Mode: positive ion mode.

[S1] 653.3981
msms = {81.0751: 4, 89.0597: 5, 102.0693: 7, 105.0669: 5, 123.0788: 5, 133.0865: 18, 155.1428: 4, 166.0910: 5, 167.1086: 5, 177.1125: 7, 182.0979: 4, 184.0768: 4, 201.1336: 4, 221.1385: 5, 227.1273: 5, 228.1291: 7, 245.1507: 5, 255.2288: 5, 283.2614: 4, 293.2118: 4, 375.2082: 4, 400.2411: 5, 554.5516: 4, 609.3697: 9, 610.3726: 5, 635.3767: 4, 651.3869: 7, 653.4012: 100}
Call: Small ions: 89.0597 C4H9O2+. Elutes at 6.3 min.

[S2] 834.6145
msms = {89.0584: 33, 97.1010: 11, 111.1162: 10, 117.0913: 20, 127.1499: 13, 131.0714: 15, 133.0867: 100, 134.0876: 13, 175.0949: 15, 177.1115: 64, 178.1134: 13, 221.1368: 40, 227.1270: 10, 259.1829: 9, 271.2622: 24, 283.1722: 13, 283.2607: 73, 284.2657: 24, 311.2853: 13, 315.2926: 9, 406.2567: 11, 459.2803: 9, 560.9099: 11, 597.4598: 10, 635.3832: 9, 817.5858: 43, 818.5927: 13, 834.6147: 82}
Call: Best ion formula, uncertain: C41H88NO15+. A better scan would help confirm this. (p = 0.72). Elutes at 6.6 min.
Chance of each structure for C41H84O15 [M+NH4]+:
- CCCCCCCCCCCCCOCCOCCOCCOCCOCCOCCOCCOCCOCCOCCOCCOCCOCCOCCO: 27%
- not listed: 73%
Peak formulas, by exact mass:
- 97.1010 C7H13+
- 111.1162 C8H15+
- 117.0913 C6H13O2+
- 131.0714 C6H11O3+
- 227.1270 C12H19O4+
- 271.2622 C17H35O2+
- 459.2803 C20H43O11+
- 597.4598 C31H65O10+
- 635.3832 C28H59O15+
- 817.5858 C41H85O15+ (NH3 lost)
- 834.6147 precursor

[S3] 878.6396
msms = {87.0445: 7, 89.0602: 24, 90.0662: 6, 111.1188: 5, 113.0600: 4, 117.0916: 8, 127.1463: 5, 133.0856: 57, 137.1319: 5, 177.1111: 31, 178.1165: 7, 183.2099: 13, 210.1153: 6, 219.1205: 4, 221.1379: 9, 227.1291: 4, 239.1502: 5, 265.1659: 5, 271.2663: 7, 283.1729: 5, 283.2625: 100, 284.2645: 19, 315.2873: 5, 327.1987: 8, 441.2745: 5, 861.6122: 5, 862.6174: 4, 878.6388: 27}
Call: Small ions: 117.0916 C6H13O2+, 89.0602 C4H9O2+, 87.0445 C4H7O2+. Elutes at 6.6 min.

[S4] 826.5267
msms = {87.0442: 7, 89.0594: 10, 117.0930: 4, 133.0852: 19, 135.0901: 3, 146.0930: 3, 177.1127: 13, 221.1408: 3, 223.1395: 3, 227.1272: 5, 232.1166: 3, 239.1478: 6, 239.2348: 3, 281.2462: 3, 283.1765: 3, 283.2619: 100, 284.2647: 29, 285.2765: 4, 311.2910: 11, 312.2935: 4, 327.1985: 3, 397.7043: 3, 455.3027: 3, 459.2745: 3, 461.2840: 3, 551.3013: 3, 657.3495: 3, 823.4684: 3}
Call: Small ions: 89.0594 C4H9O2+, 87.0442 C4H7O2+. Elutes at 6.7 min.

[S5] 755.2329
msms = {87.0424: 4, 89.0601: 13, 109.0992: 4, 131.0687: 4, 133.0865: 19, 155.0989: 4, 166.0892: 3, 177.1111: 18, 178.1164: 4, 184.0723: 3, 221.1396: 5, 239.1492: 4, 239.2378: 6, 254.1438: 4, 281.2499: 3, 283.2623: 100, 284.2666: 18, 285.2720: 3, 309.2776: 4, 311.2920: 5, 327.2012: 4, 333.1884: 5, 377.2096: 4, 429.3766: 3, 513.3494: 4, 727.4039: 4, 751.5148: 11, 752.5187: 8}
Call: Small ions: 89.0601 C4H9O2+. Elutes at 6.8 min.

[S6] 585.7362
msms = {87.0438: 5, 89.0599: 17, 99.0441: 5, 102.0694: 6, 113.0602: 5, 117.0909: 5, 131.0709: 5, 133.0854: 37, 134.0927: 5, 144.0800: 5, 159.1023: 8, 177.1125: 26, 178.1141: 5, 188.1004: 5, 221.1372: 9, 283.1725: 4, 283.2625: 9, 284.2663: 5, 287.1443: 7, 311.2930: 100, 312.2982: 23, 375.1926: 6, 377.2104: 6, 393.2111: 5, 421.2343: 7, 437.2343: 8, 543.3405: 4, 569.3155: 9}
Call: Small ions: 159.1023 C8H15O3+, 89.0599 C4H9O2+, 87.0438 C4H7O2+. Elutes at 7.0 min.

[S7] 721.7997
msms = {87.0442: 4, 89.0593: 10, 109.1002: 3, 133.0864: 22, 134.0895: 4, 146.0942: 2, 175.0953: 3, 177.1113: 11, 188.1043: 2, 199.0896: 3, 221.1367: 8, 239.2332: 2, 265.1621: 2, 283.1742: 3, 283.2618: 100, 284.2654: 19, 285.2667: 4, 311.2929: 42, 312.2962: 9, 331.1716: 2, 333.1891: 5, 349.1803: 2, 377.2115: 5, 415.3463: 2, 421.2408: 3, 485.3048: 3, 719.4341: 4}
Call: Small ions: 89.0593 C4H9O2+. Elutes at 7.0 min.

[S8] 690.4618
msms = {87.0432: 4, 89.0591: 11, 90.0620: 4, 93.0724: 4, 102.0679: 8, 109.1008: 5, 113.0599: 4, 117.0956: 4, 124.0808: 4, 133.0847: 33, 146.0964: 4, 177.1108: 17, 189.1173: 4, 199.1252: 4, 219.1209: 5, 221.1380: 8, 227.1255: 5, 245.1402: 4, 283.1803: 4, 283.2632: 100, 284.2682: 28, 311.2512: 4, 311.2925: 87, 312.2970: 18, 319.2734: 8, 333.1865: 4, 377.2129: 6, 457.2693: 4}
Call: Small ions: 109.1008 C8H13+, 89.0591 C4H9O2+. Elutes at 7.0 min.

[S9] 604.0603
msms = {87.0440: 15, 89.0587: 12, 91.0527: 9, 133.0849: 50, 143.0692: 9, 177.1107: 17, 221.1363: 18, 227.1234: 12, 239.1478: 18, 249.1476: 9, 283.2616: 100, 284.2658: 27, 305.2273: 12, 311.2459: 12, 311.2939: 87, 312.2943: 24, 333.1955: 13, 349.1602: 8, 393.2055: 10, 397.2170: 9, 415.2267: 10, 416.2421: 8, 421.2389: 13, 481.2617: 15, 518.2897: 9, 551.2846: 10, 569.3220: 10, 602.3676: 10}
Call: Small ions: 89.0587 C4H9O2+, 87.0440 C4H7O2+. Elutes at 7.1 min.

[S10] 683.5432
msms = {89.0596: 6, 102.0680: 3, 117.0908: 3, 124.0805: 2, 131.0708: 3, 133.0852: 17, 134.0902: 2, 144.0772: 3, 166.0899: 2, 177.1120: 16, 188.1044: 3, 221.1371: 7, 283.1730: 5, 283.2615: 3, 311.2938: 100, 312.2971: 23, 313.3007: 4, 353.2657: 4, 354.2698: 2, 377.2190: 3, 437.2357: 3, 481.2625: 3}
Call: Composition C38H76NaO8+; not identified further. A better scan would help confirm this. (p = 0.93). Elutes at 7.2 min.
Peak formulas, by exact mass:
- 311.2938 C20H39O2+
- 353.2657 C19H38NaO4+

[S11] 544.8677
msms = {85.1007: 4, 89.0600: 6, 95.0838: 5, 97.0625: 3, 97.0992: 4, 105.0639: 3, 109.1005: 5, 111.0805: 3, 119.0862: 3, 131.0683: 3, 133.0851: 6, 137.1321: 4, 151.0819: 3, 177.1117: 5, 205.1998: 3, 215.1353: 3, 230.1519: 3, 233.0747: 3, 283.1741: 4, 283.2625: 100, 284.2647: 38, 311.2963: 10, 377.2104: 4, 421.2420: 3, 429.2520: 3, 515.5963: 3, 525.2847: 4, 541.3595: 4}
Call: Small ions: 109.1005 C8H13+, 89.0600 C4H9O2+. Elutes at 7.3 min.

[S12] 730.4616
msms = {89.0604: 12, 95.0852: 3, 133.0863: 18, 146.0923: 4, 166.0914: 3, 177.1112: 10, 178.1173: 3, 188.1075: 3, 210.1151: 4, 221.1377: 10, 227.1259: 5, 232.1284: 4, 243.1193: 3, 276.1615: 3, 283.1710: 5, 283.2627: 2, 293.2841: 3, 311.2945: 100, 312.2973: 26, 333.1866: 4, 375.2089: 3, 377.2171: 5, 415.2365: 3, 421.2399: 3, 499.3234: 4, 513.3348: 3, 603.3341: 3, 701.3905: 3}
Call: Small ions: 89.0604 C4H9O2+. Elutes at 7.3 min.

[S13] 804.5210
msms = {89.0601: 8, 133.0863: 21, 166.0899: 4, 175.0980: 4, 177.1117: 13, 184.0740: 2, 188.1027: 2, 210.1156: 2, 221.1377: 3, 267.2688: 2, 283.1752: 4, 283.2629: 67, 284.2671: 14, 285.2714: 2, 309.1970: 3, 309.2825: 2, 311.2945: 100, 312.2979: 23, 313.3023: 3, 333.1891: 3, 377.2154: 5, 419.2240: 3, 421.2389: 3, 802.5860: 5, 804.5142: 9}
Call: Small ions: 89.0601 C4H9O2+. Elutes at 7.4 min.

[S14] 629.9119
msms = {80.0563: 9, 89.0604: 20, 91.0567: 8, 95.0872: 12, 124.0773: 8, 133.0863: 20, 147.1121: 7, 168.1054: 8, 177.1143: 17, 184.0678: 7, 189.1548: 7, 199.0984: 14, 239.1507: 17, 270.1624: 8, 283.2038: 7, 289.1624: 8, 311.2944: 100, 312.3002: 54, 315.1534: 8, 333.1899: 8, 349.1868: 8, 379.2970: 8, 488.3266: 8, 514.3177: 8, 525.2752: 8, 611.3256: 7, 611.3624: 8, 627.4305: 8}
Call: Small ions: 147.1121 C6H15N2O2+, 89.0604 C4H9O2+. Elutes at 7.4 min.

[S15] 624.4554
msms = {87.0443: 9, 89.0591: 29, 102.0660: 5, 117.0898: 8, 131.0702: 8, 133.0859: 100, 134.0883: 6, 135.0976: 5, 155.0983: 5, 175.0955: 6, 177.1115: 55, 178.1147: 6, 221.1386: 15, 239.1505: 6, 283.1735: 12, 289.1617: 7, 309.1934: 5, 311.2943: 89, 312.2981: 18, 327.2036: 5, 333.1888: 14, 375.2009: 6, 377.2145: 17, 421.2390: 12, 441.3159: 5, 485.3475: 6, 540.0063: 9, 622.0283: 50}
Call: Small ions: 89.0591 C4H9O2+, 87.0443 C4H7O2+. Elutes at 7.5 min.

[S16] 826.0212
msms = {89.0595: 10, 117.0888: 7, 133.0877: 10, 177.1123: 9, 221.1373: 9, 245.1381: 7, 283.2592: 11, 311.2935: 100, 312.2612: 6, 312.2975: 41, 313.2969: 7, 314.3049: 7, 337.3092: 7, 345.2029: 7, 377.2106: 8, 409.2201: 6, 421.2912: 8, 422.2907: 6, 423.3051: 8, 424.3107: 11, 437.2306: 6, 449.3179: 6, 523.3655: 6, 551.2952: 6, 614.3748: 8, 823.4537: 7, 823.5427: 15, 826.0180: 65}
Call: Small ions: 89.0595 C4H9O2+. Elutes at 7.6 min.

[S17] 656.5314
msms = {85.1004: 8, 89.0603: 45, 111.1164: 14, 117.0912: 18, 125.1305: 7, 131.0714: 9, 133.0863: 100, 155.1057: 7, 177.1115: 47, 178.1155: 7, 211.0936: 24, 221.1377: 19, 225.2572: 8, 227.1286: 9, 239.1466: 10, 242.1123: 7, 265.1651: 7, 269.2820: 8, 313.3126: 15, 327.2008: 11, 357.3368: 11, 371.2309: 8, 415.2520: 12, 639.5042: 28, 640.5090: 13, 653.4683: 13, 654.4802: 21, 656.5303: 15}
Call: Tentatively CCCCCCCCCCCCCCCCOCCOCCOCCOCCOCCOCCOCCOCCOCCO or a related isomer (C34H70O10, [M+NH4]+). (p = 0.52). Elutes at 7.8 min.
Chance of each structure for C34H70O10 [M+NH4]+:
- CCCCCCCCCCCCCCCCOCCOCCOCCOCCOCCOCCOCCOCCOCCO: 43%
- not listed: 57%
Peak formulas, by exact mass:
- 85.1004 C6H13+
- 111.1164 C8H15+
- 117.0912 C6H13O2+
- 131.0714 C6H11O3+
- 155.1057 C9H15O2+
- 225.2572 C16H33+
- 227.1286 C12H19O4+
- 265.1651 C12H25O6+
- 327.2008 C14H31O8+
- 357.3368 C22H45O3+
- 415.2520 C18H39O10+
- 639.5042 C34H71O10+ (NH3 lost)
- 656.5303 precursor

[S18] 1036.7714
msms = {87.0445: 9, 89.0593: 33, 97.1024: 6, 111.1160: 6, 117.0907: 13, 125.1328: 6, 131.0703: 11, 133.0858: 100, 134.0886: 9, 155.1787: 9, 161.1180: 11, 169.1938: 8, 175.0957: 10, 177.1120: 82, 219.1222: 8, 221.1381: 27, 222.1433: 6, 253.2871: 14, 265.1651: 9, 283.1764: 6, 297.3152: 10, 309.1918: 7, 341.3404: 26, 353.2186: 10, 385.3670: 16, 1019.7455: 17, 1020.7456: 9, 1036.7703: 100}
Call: Tentatively CCCCCCCCCCCCCCCCCCOCCOCCOCCOCCOCCOCCOCCOCCOCCOCCOCCOCCOCCOCCOCCOCCOCCO or a related isomer (C52H106O18, [M+NH4]+). A better scan would help confirm this. (p = 0.51). Elutes at 8.2 min.
Chance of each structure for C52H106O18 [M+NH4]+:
- CCCCCCCCCCCCCCCCCCOCCOCCOCCOCCOCCOCCOCCOCCOCCOCCOCCOCCOCCOCCOCCOCCOCCO: 24%
- not listed: 76%
Peak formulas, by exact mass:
- 87.0445 C4H7O2+
- 89.0593 C4H9O2+
- 111.1160 C8H15+
- 117.0907 C6H13O2+
- 125.1328 C9H17+
- 131.0703 C6H11O3+
- 155.1787 C11H23+
- 161.1180 C8H17O3+
- 175.0957 C8H15O4+
- 219.1222 C10H19O5+
- 265.1651 C12H25O6+
- 283.1764 C12H27O7+
- 297.3152 C20H41O+
- 309.1918 C14H29O7+
- 341.3404 C22H45O2+
- 353.2186 C16H33O8+
- 385.3670 C24H49O3+
- 1019.7455 C52H107O18+ (NH3 lost)
- 1020.7456 C51H106NO18+ (CH4 lost)
- 1036.7703 precursor

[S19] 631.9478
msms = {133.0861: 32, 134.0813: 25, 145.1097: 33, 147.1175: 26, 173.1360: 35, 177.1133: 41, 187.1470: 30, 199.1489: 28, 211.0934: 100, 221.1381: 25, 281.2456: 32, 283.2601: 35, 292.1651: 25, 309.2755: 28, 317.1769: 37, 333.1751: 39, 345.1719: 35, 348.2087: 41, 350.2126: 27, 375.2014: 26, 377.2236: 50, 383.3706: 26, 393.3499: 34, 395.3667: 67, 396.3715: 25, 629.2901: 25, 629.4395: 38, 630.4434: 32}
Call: Small ions: 147.1175 C11H15+, 134.0813 C5H12NO3+. Elutes at 8.7 min.

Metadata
Organism: Homo sapiens
Instrument: maXis
Run details: material: face skin swab; side: Right; method: reverse phase C18, ESI positive, maXis Impact HD; treatment: immunosuppressant therapy after organ transplant; time: lab visit; extract: methanol 100%; clinical group: transplant recipients, chronic illness
Dataset: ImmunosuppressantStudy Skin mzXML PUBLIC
